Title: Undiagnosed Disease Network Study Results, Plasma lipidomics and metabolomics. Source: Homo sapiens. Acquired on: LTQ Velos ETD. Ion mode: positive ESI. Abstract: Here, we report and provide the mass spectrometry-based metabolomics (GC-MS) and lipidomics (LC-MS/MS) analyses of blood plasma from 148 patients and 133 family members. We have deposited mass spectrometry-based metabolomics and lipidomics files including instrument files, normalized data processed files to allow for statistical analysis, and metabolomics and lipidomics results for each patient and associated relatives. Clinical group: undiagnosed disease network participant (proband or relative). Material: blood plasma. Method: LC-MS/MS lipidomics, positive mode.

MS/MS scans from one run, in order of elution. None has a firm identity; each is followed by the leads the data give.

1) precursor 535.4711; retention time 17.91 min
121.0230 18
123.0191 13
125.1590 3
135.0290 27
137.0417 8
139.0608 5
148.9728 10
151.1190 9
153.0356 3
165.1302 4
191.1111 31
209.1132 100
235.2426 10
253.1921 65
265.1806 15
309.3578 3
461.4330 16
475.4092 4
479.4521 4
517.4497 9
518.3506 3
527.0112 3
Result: Best ion formula, uncertain: C34H63O4+. Some main peaks are unassigned, so the spectrum may be mixed.

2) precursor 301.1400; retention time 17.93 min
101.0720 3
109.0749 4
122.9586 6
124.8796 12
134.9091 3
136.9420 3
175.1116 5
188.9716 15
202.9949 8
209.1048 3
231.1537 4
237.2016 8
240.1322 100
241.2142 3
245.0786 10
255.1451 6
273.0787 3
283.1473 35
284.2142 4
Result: Best ion formula, uncertain: C16H22NaO4+.

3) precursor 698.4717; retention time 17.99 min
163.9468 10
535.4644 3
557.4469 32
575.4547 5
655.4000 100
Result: Composition C36H70NNaO8P+; not identified further. This scan alone may not settle the call. Some main peaks are unassigned, so the spectrum may be mixed.

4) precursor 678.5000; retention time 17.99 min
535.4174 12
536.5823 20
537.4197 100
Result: Reads as inorganic or metal-containing ion. This scan alone may not settle the call. Confidence 0.78.

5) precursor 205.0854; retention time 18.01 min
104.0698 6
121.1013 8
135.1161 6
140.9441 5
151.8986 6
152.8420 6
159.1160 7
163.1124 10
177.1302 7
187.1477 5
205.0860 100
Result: Best ion formula, uncertain: C12H13O3+. This scan alone may not settle the call.

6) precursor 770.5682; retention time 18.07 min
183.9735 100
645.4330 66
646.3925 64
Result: Best ion formula, uncertain: C43H81NO8P+. This scan alone may not settle the call. Some main peaks are unassigned, so the spectrum may be mixed.

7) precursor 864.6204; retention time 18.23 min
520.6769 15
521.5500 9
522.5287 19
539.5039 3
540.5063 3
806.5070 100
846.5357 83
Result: Best ion formula, uncertain: C46H88NO13+. The selected precursor is its M+2 isotope peak.

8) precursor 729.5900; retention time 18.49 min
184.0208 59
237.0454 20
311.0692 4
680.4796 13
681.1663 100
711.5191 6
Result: Best ion formula, uncertain: C41H82N2O6P+. This scan alone may not settle the call. Some main peaks are unassigned, so the spectrum may be mixed.
